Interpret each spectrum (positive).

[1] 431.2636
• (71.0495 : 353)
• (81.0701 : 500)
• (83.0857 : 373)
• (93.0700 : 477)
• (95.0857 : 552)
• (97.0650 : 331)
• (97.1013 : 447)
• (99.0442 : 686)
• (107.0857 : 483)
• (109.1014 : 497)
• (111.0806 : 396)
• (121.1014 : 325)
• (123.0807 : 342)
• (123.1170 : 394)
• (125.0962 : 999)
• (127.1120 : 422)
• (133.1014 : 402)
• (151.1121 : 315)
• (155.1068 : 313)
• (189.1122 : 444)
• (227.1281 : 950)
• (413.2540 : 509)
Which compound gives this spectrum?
Mass differences fit H2O to 413.2540. Candidate ion formulas, none certain: C22H39O8+ (score 0.87, explains 100%). The first would be C22H38O8 as [M+H]+. If C22H39O8+: main product ions: 413.2540 C22H37O7+, 227.1281 C12H19O4+, 189.1122 C9H17O4+, 155.1068 C9H15O2+, 151.1121 C10H15O+, 133.1014 C10H13+, 127.1120 C8H15O+, 123.1170 C9H15+, 111.0806 C7H11O+, 109.1014 C8H13+, 107.0857 C8H11+, 99.0442 C5H7O2+, 97.1013 C7H13+, 97.0650 C6H9O+, 95.0857 C7H11+, 93.0700 C7H9+, 83.0857 C6H11+, 81.0701 C6H9+, 71.0495 C4H7O+. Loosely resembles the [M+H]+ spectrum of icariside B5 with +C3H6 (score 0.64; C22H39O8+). RT 200 s.

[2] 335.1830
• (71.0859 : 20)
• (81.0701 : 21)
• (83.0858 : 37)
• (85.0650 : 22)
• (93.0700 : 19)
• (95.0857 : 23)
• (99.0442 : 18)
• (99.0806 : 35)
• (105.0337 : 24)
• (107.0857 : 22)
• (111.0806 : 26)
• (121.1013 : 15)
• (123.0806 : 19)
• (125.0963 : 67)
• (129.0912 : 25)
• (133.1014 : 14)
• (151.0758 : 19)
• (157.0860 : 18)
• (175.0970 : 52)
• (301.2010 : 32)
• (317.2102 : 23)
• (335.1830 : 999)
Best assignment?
C17H28NaO5+; most likely C17H28O5 as [M+Na]+. No structure assigned. Estimated probability 0.82. RT 200 s.
Peaks:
- 71.0859: C5H11+
- 81.0701: C6H9+
- 83.0858: C6H11+
- 85.0650: C5H9O+
- 93.0700: C7H9+
- 95.0857: C7H11+
- 99.0442: C5H7O2+
- 99.0806: C6H11O+
- 105.0337: C7H5O+
- 107.0857: C8H11+
- 111.0806: C7H11O+
- 129.0912: C7H13O2+
- 133.1014: C10H13+
- 151.0758: C9H11O2+
- 157.0860: C8H13O3+
- 175.0970: C8H15O4+
- 335.1830: C17H28NaO5+ precursor

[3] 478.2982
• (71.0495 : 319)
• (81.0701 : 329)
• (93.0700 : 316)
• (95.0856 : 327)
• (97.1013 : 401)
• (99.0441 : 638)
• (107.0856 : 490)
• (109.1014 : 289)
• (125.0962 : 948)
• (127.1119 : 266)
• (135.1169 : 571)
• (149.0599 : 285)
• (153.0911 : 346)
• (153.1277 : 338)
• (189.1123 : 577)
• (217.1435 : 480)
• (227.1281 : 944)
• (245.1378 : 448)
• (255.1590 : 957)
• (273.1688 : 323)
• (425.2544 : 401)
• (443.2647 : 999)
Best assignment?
Best ion formula, uncertain: C23H44NO9+. RT 201 s.
Peaks:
- 71.0495: C4H7O+
- 81.0701: C6H9+
- 93.0700: C7H9+
- 95.0856: C7H11+
- 97.1013: C7H13+
- 99.0441: C5H7O2+
- 107.0856: C8H11+
- 109.1014: C8H13+
- 127.1119: C8H15O+
- 135.1169: C10H15+
- 149.0599: C9H9O2+
- 153.0911: C9H13O2+
- 153.1277: C10H17O+
- 189.1123: C9H17O4+
- 217.1435: C11H21O4+
- 227.1281: C12H19O4+
- 245.1378: C12H21O5+
- 255.1590: C14H23O4+
- 273.1688: C14H25O5+
- 425.2544: C23H37O7+ (2 H2O + NH3 lost)
- 443.2647: C23H39O8+ (H2O + NH3 lost)

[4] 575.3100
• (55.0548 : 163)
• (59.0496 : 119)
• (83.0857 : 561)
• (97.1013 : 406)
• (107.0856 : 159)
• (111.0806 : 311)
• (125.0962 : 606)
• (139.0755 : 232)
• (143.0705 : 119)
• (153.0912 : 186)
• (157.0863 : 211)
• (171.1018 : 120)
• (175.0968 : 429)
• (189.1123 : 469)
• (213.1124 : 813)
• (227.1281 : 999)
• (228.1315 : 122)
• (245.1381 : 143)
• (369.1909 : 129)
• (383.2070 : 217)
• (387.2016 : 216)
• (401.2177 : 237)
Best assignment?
Best ion formula, uncertain: C28H47O12+. RT 201 s.
Peaks:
- 55.0548: C4H7+
- 59.0496: C3H7O+
- 83.0857: C6H11+
- 97.1013: C7H13+
- 107.0856: C8H11+
- 111.0806: C7H11O+
- 139.0755: C8H11O2+
- 143.0705: C7H11O3+
- 153.0912: C9H13O2+
- 157.0863: C8H13O3+
- 171.1018: C9H15O3+
- 175.0968: C8H15O4+
- 189.1123: C9H17O4+
- 213.1124: C11H17O4+
- 227.1281: C12H19O4+
- 245.1381: C12H21O5+
- 369.1909: C19H29O7+
- 383.2070: C20H31O7+
- 387.2016: C19H31O8+
- 401.2177: C20H33O8+

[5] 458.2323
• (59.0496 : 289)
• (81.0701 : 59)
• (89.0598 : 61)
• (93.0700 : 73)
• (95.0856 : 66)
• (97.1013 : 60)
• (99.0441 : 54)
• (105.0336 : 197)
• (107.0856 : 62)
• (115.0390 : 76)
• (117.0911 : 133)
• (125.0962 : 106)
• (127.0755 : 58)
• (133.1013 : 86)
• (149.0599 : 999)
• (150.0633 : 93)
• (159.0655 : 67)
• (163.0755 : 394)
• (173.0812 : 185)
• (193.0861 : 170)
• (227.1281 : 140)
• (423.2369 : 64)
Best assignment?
Candidate ion formulas, none certain: C29H32NO4+ (score 0.52, explains 92%). The first would be C29H31NO4 as [M+H]+. If C29H32NO4+: fragment formulas: 227.1281 C12H19O4+, 193.0861 C11H13O3+, 173.0812 C8H13O4+, 163.0755 C10H11O2+, 159.0655 C7H11O4+, 149.0599 C9H9O2+, 133.1013 C10H13+, 127.0755 C7H11O2+, 117.0911 C6H13O2+, 115.0390 C5H7O3+, 107.0856 C8H11+, 105.0336 C7H5O+, 99.0441 C5H7O2+, 97.1013 C7H13+, 95.0856 C7H11+, 93.0700 C7H9+, 81.0701 C6H9+, 59.0496 C3H7O+. RT 202 s.

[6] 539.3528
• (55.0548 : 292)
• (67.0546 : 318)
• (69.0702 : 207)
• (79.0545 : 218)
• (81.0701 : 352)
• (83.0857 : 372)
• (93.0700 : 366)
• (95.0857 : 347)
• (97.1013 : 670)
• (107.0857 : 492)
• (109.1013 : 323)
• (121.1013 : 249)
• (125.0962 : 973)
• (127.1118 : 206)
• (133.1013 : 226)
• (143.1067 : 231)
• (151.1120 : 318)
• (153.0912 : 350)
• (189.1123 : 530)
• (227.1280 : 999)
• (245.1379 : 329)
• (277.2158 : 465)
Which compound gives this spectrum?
Fragments with one fitting formula: 133.1013 C10H13+, 109.1013 C8H13+, 107.0857 C8H11+, 97.1013 C7H13+, 95.0857 C7H11+, 93.0700 C7H9+, 83.0857 C6H11+, 81.0701 C6H9+, 79.0545 C6H7+, 69.0702 C5H9+, 67.0546 C5H7+, 55.0548 C4H7+. Candidate ion formulas, none certain: C25H51N2O10+ (score 0.13, explains 100%). RT 202 s.

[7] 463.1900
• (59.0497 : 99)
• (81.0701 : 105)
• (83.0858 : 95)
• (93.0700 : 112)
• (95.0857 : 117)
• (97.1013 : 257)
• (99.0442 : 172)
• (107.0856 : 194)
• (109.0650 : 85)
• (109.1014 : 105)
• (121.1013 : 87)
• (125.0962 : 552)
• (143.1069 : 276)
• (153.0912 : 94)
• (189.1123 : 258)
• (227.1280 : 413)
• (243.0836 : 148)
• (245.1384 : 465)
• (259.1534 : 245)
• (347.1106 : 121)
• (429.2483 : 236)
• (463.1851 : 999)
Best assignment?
Fragments with one fitting formula: 109.1014 C8H13+, 107.0856 C8H11+, 97.1013 C7H13+, 95.0857 C7H11+, 93.0700 C7H9+, 83.0858 C6H11+, 81.0701 C6H9+, 59.0497 C3H7O+. Candidate ion formulas, none certain: C19H31N2O11+ (score 0.14, explains 94%). RT 203 s.

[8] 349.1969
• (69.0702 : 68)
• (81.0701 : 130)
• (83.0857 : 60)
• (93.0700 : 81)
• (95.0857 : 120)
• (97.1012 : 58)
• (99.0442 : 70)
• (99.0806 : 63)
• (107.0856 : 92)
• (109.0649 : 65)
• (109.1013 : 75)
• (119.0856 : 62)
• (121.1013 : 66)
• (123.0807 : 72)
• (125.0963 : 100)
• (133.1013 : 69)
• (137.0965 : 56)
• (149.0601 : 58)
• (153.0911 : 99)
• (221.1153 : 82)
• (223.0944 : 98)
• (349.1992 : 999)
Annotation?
Best ion formula, uncertain: C18H30NaO5+. Estimated probability 0.75. RT 203 s.
Peaks:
- 69.0702: C5H9+
- 81.0701: C6H9+
- 83.0857: C6H11+
- 93.0700: C7H9+
- 95.0857: C7H11+
- 97.1012: C7H13+
- 99.0442: C5H7O2+
- 99.0806: C6H11O+
- 107.0856: C8H11+
- 109.0649: C7H9O+
- 109.1013: C8H13+
- 119.0856: C9H11+
- 133.1013: C10H13+
- 137.0965: C9H13O+
- 149.0601: C9H9O2+
- 153.0911: C9H13O2+
- 221.1153: C11H18NaO3+
- 223.0944: C10H16NaO4+
- 349.1992: C18H30NaO5+ precursor

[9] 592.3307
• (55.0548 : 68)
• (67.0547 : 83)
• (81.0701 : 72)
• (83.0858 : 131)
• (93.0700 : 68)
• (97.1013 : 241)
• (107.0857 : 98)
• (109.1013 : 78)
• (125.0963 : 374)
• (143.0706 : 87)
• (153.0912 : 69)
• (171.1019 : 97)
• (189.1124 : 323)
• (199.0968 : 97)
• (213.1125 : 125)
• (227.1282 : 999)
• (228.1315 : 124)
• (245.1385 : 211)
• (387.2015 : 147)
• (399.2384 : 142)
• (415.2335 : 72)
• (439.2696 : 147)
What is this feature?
Best ion formula, uncertain: C28H50NO12+. RT 203 s.
Peaks:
- 55.0548: C4H7+
- 67.0547: C5H7+
- 81.0701: C6H9+
- 83.0858: C6H11+
- 93.0700: C7H9+
- 97.1013: C7H13+
- 107.0857: C8H11+
- 109.1013: C8H13+
- 143.0706: C7H11O3+
- 153.0912: C9H13O2+
- 171.1019: C9H15O3+
- 189.1124: C9H17O4+
- 199.0968: C10H15O4+
- 213.1125: C11H17O4+
- 227.1282: C12H19O4+
- 245.1385: C12H21O5+
- 387.2015: C19H31O8+
- 399.2384: C21H35O7+
- 415.2335: C21H35O8+
- 439.2696: C24H39O7+

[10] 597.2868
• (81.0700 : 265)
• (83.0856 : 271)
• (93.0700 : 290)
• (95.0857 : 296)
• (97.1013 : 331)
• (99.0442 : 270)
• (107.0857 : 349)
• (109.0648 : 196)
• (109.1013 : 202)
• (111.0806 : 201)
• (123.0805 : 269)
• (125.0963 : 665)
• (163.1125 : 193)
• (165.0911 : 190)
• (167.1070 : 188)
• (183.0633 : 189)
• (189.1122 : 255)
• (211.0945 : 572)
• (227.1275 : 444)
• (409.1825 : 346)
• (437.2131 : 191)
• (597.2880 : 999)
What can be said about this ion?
C28H46NaO12+; most likely C28H46O12 as [M+Na]+. No structure assigned. A better scan would help confirm this. Estimated probability 0.90. RT 203 s.
Peaks:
- 81.0700: C6H9+
- 83.0856: C6H11+
- 93.0700: C7H9+
- 95.0857: C7H11+
- 97.1013: C7H13+
- 99.0442: C5H7O2+
- 107.0857: C8H11+
- 109.0648: C7H9O+
- 109.1013: C8H13+
- 111.0806: C7H11O+
- 163.1125: C11H15O+
- 165.0911: C10H13O2+
- 167.1070: C10H15O2+
- 183.0633: C7H12NaO4+
- 189.1122: C9H17O4+
- 211.0945: C9H16NaO4+
- 227.1275: C12H19O4+
- 409.1825: C19H30NaO8+
- 437.2131: C21H34NaO8+
- 597.2880: C28H46NaO12+ precursor

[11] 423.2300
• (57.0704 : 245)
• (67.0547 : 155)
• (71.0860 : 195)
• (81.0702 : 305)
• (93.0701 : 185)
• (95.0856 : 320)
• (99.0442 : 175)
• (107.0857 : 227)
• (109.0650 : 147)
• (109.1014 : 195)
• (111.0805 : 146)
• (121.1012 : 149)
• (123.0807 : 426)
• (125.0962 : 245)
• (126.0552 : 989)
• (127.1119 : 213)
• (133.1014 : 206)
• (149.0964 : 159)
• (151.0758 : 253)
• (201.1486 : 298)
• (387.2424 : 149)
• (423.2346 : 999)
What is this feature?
Fragments with one fitting formula: 133.1014 C10H13+, 109.1014 C8H13+, 107.0857 C8H11+, 95.0856 C7H11+, 93.0701 C7H9+, 81.0702 C6H9+, 71.0860 C5H11+, 67.0547 C5H7+, 57.0704 C4H9+. RT 203 s.

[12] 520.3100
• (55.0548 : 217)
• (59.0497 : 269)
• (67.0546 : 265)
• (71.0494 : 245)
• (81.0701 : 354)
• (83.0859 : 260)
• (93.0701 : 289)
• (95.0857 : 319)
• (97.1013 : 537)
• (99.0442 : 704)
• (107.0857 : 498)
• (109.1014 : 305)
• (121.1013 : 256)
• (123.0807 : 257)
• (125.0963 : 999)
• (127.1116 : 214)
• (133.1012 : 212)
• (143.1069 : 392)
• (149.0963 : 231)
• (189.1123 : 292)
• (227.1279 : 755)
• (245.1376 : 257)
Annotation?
Fragments with one fitting formula: 133.1012 C10H13+, 109.1014 C8H13+, 107.0857 C8H11+, 97.1013 C7H13+, 95.0857 C7H11+, 93.0701 C7H9+, 83.0859 C6H11+, 81.0701 C6H9+, 67.0546 C5H7+, 59.0497 C3H7O+, 55.0548 C4H7+. Candidate ion formulas, none certain: C29H46NO5S+ (score 0.44, explains 100%); C25H46NO10+ (score 0.18, explains 100%). RT 204 s.

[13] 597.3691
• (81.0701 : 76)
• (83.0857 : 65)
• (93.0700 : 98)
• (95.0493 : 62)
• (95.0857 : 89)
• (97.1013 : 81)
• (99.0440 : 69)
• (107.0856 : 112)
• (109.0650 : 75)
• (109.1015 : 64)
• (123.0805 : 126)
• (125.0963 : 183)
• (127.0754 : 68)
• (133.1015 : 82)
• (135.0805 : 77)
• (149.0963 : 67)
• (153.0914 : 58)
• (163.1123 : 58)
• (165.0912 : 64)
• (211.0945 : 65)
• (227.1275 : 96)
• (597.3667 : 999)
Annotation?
Fragments with one fitting formula: 133.1015 C10H13+, 109.1015 C8H13+, 107.0856 C8H11+, 97.1013 C7H13+, 95.0857 C7H11+, 93.0700 C7H9+, 83.0857 C6H11+, 81.0701 C6H9+. RT 204 s.

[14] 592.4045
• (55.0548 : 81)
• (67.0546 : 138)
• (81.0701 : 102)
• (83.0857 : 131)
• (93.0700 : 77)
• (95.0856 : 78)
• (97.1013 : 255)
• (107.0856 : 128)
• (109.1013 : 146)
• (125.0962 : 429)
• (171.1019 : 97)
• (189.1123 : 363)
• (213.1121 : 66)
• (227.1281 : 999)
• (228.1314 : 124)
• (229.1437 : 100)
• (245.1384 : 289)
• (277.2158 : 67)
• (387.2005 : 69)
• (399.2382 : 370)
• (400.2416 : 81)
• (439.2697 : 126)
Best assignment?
Fragments with one fitting formula: 109.1013 C8H13+, 107.0856 C8H11+, 97.1013 C7H13+, 95.0856 C7H11+, 93.0700 C7H9+, 83.0857 C6H11+, 81.0701 C6H9+, 67.0546 C5H7+, 55.0548 C4H7+. RT 204 s.

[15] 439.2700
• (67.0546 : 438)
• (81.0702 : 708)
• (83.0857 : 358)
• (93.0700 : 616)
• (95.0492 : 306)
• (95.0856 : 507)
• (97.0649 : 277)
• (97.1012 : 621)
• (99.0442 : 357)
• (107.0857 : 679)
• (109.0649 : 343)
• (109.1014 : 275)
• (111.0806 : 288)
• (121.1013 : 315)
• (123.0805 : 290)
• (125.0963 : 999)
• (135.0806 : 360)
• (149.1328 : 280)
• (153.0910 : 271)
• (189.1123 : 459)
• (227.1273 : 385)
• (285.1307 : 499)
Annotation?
Candidate ion formulas, none certain: C24H39O7+ (score 0.51, explains 95%); C25H35N4O3+ (score 0.08, explains 95%). The first would be C24H38O7 as [M+H]+. If C24H39O7+: assigned ions: 227.1273 C12H19O4+, 189.1123 C9H17O4+, 153.0910 C9H13O2+, 149.1328 C11H17+, 111.0806 C7H11O+, 109.1014 C8H13+, 109.0649 C7H9O+, 107.0857 C8H11+, 99.0442 C5H7O2+, 97.1012 C7H13+, 97.0649 C6H9O+, 95.0856 C7H11+, 95.0492 C6H7O+, 93.0700 C7H9+, 83.0857 C6H11+, 81.0702 C6H9+, 67.0546 C5H7+. RT 204 s.

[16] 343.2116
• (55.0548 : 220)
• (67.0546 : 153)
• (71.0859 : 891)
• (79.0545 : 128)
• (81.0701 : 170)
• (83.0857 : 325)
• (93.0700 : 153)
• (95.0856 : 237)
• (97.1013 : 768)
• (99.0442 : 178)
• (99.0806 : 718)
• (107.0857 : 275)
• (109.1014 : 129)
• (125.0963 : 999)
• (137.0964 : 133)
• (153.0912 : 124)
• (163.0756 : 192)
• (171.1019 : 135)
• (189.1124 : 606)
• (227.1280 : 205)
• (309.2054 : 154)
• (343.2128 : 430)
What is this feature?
The ion is C18H31O6+. A better scan would help confirm this. Estimated probability 0.90. RT 205 s.
Peaks:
- 55.0548: C4H7+
- 67.0546: C5H7+
- 71.0859: C5H11+
- 79.0545: C6H7+
- 81.0701: C6H9+
- 83.0857: C6H11+
- 93.0700: C7H9+
- 95.0856: C7H11+
- 97.1013: C7H13+
- 99.0442: C5H7O2+
- 99.0806: C6H11O+
- 107.0857: C8H11+
- 109.1014: C8H13+
- 137.0964: C9H13O+
- 153.0912: C9H13O2+
- 163.0756: C10H11O2+
- 171.1019: C9H15O3+
- 189.1124: C9H17O4+
- 227.1280: C12H19O4+
- 343.2128: C18H31O6+ precursor

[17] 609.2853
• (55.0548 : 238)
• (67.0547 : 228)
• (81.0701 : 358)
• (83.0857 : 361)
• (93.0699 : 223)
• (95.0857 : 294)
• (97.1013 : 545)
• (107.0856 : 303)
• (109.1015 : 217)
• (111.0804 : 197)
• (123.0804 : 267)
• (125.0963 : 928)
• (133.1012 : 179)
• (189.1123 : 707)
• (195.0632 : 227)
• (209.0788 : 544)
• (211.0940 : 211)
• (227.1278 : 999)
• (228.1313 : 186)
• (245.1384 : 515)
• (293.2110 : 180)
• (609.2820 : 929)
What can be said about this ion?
Fragments with one fitting formula: 133.1012 C10H13+, 109.1015 C8H13+, 107.0856 C8H11+, 97.1013 C7H13+, 95.0857 C7H11+, 93.0699 C7H9+, 83.0857 C6H11+, 81.0701 C6H9+, 67.0547 C5H7+, 55.0548 C4H7+. RT 205 s.

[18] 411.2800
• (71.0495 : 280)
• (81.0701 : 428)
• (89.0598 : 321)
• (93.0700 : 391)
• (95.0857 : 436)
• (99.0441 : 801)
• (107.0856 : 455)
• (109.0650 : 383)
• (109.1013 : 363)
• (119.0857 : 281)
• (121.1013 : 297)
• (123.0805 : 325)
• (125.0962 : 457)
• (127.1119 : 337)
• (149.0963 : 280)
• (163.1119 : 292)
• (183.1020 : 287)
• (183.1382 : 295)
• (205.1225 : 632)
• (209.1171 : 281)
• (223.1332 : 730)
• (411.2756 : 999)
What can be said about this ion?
Fragments with one fitting formula: 119.0857 C9H11+, 109.1013 C8H13+, 107.0856 C8H11+, 95.0857 C7H11+, 93.0700 C7H9+, 89.0598 C4H9O2+, 81.0701 C6H9+. RT 205 s.

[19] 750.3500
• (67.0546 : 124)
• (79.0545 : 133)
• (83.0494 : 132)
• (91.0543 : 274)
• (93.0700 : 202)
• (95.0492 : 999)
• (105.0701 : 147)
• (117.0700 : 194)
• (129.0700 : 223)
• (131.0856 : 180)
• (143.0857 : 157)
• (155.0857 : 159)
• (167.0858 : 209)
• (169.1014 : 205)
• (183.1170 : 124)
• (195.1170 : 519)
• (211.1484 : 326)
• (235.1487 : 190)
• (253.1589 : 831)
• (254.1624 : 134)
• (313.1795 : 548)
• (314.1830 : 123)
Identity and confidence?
C34H56NO17+; most likely C34H52O17 as [M+NH4]+. No structure assigned. Estimated probability 0.75. RT 205 s.
Peaks:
- 67.0546: C5H7+
- 79.0545: C6H7+
- 83.0494: C5H7O+
- 91.0543: C7H7+
- 93.0700: C7H9+
- 95.0492: C6H7O+
- 105.0701: C8H9+
- 117.0700: C9H9+
- 129.0700: C10H9+
- 131.0856: C10H11+
- 143.0857: C11H11+
- 155.0857: C12H11+
- 167.0858: C13H11+
- 169.1014: C13H13+
- 183.1170: C14H15+
- 195.1170: C15H15+
- 211.1484: C16H19+
- 235.1487: C18H19+
- 253.1589: C18H21O+
- 313.1795: C20H25O3+

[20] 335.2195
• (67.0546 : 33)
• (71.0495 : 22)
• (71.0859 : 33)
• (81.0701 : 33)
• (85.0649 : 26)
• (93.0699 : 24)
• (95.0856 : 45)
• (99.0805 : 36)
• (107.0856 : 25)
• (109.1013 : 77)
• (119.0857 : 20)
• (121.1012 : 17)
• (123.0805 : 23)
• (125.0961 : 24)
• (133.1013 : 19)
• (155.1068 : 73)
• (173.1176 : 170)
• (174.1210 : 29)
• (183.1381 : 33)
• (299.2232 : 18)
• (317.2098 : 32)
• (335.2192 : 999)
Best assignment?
Mass differences fit H2O to 317.2098. Candidate ion formulas, none certain: C20H31O4+ (score 0.77, explains 95%). If C20H31O4+: fragment formulas: 317.2098 C20H29O3+, 183.1381 C11H19O2+, 173.1176 C9H17O3+, 155.1068 C9H15O2+, 133.1013 C10H13+, 119.0857 C9H11+, 109.1013 C8H13+, 107.0856 C8H11+, 99.0805 C6H11O+, 95.0856 C7H11+, 93.0699 C7H9+, 85.0649 C5H9O+, 81.0701 C6H9+, 71.0859 C5H11+, 71.0495 C4H7O+, 67.0546 C5H7+. RT 206 s.

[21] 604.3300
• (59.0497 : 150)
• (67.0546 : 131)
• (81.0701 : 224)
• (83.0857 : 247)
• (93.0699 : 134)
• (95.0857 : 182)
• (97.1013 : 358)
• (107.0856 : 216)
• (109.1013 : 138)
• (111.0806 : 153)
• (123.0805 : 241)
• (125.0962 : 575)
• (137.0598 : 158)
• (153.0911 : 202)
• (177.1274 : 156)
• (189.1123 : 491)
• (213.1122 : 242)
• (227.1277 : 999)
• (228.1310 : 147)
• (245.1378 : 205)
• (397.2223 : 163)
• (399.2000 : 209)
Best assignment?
C29H50NO12+; most likely C29H46O12 as [M+NH4]+. No structure assigned. A better scan would help confirm this. Estimated probability 0.79. RT 206 s.
Peaks:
- 59.0497: C3H7O+
- 67.0546: C5H7+
- 81.0701: C6H9+
- 83.0857: C6H11+
- 93.0699: C7H9+
- 95.0857: C7H11+
- 97.1013: C7H13+
- 107.0856: C8H11+
- 109.1013: C8H13+
- 111.0806: C7H11O+
- 137.0598: C8H9O2+
- 153.0911: C9H13O2+
- 177.1274: C12H17O+
- 189.1123: C9H17O4+
- 213.1122: C11H17O4+
- 227.1277: C12H19O4+
- 245.1378: C12H21O5+
- 397.2223: C21H33O7+
- 399.2000: C20H31O8+

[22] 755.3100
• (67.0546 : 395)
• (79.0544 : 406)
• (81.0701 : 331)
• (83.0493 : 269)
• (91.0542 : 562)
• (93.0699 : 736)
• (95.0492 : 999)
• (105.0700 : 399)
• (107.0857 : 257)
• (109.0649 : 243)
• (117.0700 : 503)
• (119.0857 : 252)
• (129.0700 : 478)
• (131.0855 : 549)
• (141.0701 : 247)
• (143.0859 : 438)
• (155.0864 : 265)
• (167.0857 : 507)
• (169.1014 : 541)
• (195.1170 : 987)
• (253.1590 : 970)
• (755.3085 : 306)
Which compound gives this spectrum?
Best ion formula, uncertain: C34H52NaO17+. Another ion of the same compound would help confirm this. Estimated probability 0.73. RT 206 s.
Peaks:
- 67.0546: C5H7+
- 79.0544: C6H7+
- 81.0701: C6H9+
- 83.0493: C5H7O+
- 91.0542: C7H7+
- 93.0699: C7H9+
- 95.0492: C6H7O+
- 105.0700: C8H9+
- 107.0857: C8H11+
- 109.0649: C7H9O+
- 117.0700: C9H9+
- 119.0857: C9H11+
- 129.0700: C10H9+
- 131.0855: C10H11+
- 141.0701: C11H9+
- 143.0859: C11H11+
- 155.0864: C12H11+
- 167.0857: C13H11+
- 169.1014: C13H13+
- 195.1170: C15H15+
- 253.1590: C18H21O+
- 755.3085: C34H52NaO17+ precursor

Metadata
Source: Homo sapiens
Acquired on: Q Exactive
This injection: material: arm skin swab; method: C18 reverse phase, positive ESI, Q Exactive; extract: ethanol-water (9:1); time: day 3
